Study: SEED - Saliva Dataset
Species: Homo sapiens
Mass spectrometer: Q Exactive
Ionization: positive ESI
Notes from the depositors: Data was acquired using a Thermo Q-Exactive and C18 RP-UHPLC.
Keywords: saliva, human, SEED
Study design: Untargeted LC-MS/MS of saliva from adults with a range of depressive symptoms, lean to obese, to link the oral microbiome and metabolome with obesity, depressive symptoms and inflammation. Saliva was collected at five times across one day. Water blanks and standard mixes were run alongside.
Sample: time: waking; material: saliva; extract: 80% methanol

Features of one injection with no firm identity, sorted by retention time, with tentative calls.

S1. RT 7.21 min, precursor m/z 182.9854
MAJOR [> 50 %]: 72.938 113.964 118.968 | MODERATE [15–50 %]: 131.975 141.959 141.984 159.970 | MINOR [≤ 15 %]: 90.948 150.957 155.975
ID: Likely inorganic or metal-containing ion. (p = 0.80)

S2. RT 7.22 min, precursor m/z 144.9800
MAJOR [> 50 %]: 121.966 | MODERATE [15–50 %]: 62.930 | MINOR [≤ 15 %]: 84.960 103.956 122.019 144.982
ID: Likely inorganic or metal-containing ion. (p = 0.80)

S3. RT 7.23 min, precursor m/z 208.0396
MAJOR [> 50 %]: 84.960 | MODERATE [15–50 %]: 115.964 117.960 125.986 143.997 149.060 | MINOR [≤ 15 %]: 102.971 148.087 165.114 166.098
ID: Likely calcium adduct ion: CaC7H10N3O2+. (p = 0.80)

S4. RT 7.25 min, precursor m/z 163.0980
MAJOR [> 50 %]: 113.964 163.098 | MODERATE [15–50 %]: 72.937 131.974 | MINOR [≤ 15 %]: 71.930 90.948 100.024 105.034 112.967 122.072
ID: Ion formula probably C8H11N4+. A better scan would help confirm this. Much of the strong signal is not assigned to this ion.

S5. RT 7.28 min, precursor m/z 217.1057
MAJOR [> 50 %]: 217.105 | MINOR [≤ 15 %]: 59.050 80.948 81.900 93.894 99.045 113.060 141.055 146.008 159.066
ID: Likely inorganic or metal-containing ion. A better scan would help confirm this. (p = 0.76)

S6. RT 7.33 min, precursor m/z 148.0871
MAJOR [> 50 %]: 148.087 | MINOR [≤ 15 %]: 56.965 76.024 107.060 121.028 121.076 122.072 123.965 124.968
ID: Ion formula C8H10N3+; adduct and structure open.

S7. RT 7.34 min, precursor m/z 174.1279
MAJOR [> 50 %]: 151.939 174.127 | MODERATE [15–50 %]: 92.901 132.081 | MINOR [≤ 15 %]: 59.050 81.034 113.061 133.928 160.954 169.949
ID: Ion formula probably C12H16N+.

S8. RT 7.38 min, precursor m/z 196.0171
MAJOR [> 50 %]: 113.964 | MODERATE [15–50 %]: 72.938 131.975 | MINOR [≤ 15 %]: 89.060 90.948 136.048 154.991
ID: Likely inorganic or metal-containing ion. (p = 0.80)

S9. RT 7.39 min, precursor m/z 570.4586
MAJOR [> 50 %]: 89.060 [C4H9O2+] 133.086 [C6H13O3+] | MODERATE [15–50 %]: 57.070 [C4H9+] 71.086 [C5H11+] 177.112 [C8H17O4+] | MINOR [≤ 15 %]: 85.102 [C6H13+] 185.156 210.028 375.222 493.725
ID: [M+NH4]+ of C29H60O9; a weak lead is CCCCCCCCCCCCCOCCOCCOCCOCCOCCOCCOCCOCCO or something close to it. (p = 0.54).
Chance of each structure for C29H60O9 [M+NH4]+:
  CCCCCCCCCCCCCOCCOCCOCCOCCOCCOCCOCCOCCO: 54%
  CC(C)CCCCCCCCCCOCCOCCOCCOCCOCCOCCOCCOCCO: 5%
  CCCCCCCCCCCC(C)OCCOCCOCCOCCOCCOCCOCCOCCO: 4%
  something else: 37%

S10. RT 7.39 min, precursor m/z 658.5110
MAJOR [> 50 %]: 89.060 [C4H9O2+] 133.086 [C6H13O3+] | MODERATE [15–50 %]: 57.070 [C4H9+] 71.086 [C5H11+] 85.101 [C6H13+] | MINOR [≤ 15 %]: 117.092 [C6H13O2+] 143.180 177.113 [C8H17O4+] 221.138 501.397
ID: [M+NH4]+ of C33H68O11; a weak lead is C13-Alcohol-10-ethoxylate, CCCCCCCCCCCCCOCCOCCOCCOCCOCCOCCOCCOCCOCCOCCO or something close to it. (p = 0.52).
Chance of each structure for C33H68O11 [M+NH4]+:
  C13-Alcohol-10-ethoxylate, CCCCCCCCCCCCCOCCOCCOCCOCCOCCOCCOCCOCCOCCOCCO: 38%
  CC(C)CCCCCCCCCCOCCOCCOCCOCCOCCOCCOCCOCCOCCOCCO: 4%
  something else: 58%

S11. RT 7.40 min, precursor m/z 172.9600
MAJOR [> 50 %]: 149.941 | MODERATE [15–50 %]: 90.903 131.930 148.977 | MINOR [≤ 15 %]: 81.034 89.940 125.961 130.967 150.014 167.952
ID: Likely inorganic or metal-containing ion. (p = 0.80)

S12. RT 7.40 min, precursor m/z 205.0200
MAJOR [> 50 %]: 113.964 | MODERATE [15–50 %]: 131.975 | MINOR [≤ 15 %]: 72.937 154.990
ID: Likely inorganic or metal-containing ion. (p = 0.80)

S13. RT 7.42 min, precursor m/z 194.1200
MAJOR [> 50 %]: 135.044 [C8H7O2+ (C3H9N lost)] 194.118 [C11H16NO2+ (precursor)] | MODERATE [15–50 %]: 58.066 [C3H8N+] | MINOR [≤ 15 %]: 71.952 89.060 107.049 [C7H7O+ (C4H9NO lost)] 111.969 112.967 130.967 148.977
ID: C11H16NO2+; most likely C11H15NO2 as [M+H]+. No structure assigned. (p = 0.87).
Chance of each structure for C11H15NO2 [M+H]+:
  Butyl 4-aminobenzoate, CCCCOC(=O)c1ccc(N)cc1: 36%
  pentyl pyridine-4-carboxylate, CCCCCOC(=O)c1ccncc1: 4%
  something else: 60%

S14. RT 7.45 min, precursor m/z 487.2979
MAJOR [> 50 %]: 375.173 [C21H28O4P+] | MODERATE [15–50 %]: 57.071 [C4H9+] 263.047 [C13H12O4P+] 319.110 [C17H20O4P+] 431.236 [C25H36O4P+ (C4H8 lost)] | MINOR [≤ 15 %]: 133.101 [C10H13+] 320.113 376.176
ID: [M+H]+ of C29H43O4P; best candidate, uncertain: CC(C)(C)c1cc2c(c(C(C)(C)C)c1)OP(=O)(O)Oc1c(cc(C(C)(C)C)cc1C(C)(C)C)C2. Likely class: Organic phosphoric acids and derivatives. (p = 0.53).
Chance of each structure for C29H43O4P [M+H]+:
  CC(C)(C)c1cc2c(c(C(C)(C)C)c1)OP(=O)(O)Oc1c(cc(C(C)(C)C)cc1C(C)(C)C)C2: 53%
  CC(C)(C)c1ccc2c(C(C)(C)C)c1Cc1c(C(C)(C)C)ccc(c1C(C)(C)C)OP(=O)(O)O2: 4%
  COP1(=O)Oc2c(cc(C(C)(C)C)cc2C(C)(C)C)-c2cc(C(C)(C)C)cc(C(C)(C)C)c2O1: 4%
  CC(C)(C)c1cc2c(c(C(C)(C)C)c1)Cc1c(cc(C(C)(C)C)cc1C(C)(C)C)OP(=O)(O)O2: 4%
  something else: 35%

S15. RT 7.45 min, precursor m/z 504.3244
MAJOR [> 50 %]: 375.173 [C21H28O4P+] 431.234 [C25H36O4P+ (C4H11N lost)] | MODERATE [15–50 %]: 57.070 [C4H9+] 263.047 [C13H12O4P+] 319.110 [C17H20O4P+] 487.299 [C29H44O4P+ (NH3 lost)] | MINOR [≤ 15 %]: 84.089 376.175 384.422 432.849
ID: Ion formula probably C29H47NO4P+. (p = 0.75)

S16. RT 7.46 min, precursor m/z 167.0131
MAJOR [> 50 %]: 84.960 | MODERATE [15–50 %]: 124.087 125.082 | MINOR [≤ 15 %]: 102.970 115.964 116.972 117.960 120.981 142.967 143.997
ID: Likely inorganic or metal-containing ion. (p = 0.80)

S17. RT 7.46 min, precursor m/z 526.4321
MAJOR [> 50 %]: 89.060 133.086 | MODERATE [15–50 %]: 71.086 [C5H11+] 85.102 [C6H13+] 177.112 327.201 [C14H31O8+] | MINOR [≤ 15 %]: 57.070 [C4H9+]
ID: [M+NH4]+ of C27H56O8; probably CCCCCCCCCCCCCOCCOCCOCCOCCOCCOCCOCCO or a near isomer. Likely class: Organooxygen compounds. (p = 0.70).
Chance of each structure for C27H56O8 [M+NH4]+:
  CCCCCCCCCCCCCOCCOCCOCCOCCOCCOCCOCCO: 70%
  CC(C)CCCCCCCCCCOCCOCCOCCOCCOCCOCCOCCO: 4%
  something else: 26%

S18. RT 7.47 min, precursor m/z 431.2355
MAJOR [> 50 %]: 57.070 [C4H9+] 263.047 [C13H12O4P+] 311.294 319.109 [C17H20O4P+] 375.173 [C21H28O4P+ (C4H8 lost)] | MODERATE [15–50 %]: 312.298 | MINOR [≤ 15 %]: 80.948 320.114 346.326 376.177
ID: Ion formula probably C25H36O4P+. A better scan would help confirm this. (p = 0.78)

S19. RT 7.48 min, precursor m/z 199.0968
MAJOR [> 50 %]: 59.050 [C3H7O+] 74.097 91.054 [C7H7+] 141.055 [C7H9O3+ (C3H6O lost)] 199.097 [C10H15O4+ (precursor)] | MODERATE [15–50 %]: 81.034 [C5H5O+] 100.076 109.029 [C6H5O2+ (C4H10O2 lost)] 158.154 | MINOR [≤ 15 %]: 140.047 [C7H8O3+•]
ID: C10H15O4+; most likely C10H14O4 as [M+H]+. No structure assigned. (p = 0.82)

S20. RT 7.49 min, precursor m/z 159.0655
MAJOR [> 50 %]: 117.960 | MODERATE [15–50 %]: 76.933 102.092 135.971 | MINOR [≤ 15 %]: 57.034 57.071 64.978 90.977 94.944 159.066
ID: Likely inorganic or metal-containing ion. A better scan would help confirm this. (p = 0.78)

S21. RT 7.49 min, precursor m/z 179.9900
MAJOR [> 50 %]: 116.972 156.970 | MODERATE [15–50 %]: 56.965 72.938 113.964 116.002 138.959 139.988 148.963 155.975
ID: Likely inorganic or metal-containing ion. (p = 0.80)

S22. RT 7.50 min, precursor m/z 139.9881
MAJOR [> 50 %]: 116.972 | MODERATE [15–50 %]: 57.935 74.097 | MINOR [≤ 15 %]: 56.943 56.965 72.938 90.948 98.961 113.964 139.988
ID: Likely inorganic or metal-containing ion. A better scan would help confirm this. (p = 0.78)

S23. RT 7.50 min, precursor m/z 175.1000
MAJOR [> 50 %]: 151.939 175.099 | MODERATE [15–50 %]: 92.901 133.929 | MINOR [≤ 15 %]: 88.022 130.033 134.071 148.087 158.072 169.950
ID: By mass alone: 158.072 C9H8N3+, 148.087 C8H10N3+. Formula: undetermined. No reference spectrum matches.

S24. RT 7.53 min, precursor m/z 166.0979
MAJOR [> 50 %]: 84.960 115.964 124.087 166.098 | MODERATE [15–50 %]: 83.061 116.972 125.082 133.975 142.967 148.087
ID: Ion formula probably C8H12N3O+.

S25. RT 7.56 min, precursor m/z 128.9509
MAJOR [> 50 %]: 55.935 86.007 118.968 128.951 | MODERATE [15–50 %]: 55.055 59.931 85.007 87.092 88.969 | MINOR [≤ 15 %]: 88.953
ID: Likely inorganic or metal-containing ion. (p = 0.80)

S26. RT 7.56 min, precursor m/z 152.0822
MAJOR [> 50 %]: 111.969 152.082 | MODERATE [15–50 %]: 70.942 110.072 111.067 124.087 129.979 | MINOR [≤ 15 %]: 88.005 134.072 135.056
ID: Ion formula probably C7H10N3O+. A better scan would help confirm this.

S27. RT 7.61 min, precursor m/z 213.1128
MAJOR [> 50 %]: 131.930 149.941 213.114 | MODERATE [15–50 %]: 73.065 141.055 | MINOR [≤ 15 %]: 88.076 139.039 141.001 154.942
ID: Ion formula C11H17O4+; adduct and structure open. A better scan would help confirm this.

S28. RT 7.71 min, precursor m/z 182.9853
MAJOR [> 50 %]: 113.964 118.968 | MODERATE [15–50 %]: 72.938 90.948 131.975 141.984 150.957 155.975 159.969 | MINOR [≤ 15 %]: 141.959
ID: Likely inorganic or metal-containing ion. (p = 0.80)

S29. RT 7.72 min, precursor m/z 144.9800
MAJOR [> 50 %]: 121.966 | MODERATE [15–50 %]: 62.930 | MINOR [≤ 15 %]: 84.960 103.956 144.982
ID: Likely inorganic or metal-containing ion. (p = 0.80)

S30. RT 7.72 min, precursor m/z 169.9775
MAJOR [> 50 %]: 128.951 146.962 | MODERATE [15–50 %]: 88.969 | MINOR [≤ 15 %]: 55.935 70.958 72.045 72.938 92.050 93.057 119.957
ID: Likely inorganic or metal-containing ion. (p = 0.80)

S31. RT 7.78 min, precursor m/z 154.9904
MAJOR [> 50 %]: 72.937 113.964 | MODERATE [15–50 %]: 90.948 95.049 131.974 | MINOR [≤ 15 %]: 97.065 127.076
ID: Likely inorganic or metal-containing ion. (p = 0.80)

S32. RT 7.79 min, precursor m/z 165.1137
MAJOR [> 50 %]: 115.964 124.087 [C6H10N3+ (C2H3N lost)] 142.967 148.087 [C8H10N3+ (NH3 lost)] 165.114 [C8H13N4+ (precursor)] | MODERATE [15–50 %]: 83.061 [C4H7N2+ (C4H6N2 lost)] 107.061 [C6H7N2+ (C2H6N2 lost)] 116.972 125.082 [C5H9N4+ (C3H4 lost)] 133.975
ID: Ion formula probably C8H13N4+. (p = 0.80)

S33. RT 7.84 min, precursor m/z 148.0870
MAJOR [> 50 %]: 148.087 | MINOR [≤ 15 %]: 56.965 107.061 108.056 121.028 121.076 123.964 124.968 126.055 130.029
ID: Ion formula C8H10N3+; adduct and structure open.

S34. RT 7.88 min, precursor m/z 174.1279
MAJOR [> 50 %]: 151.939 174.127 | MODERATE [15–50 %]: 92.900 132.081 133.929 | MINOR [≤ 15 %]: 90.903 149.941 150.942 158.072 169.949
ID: Ion formula probably C12H16N+.
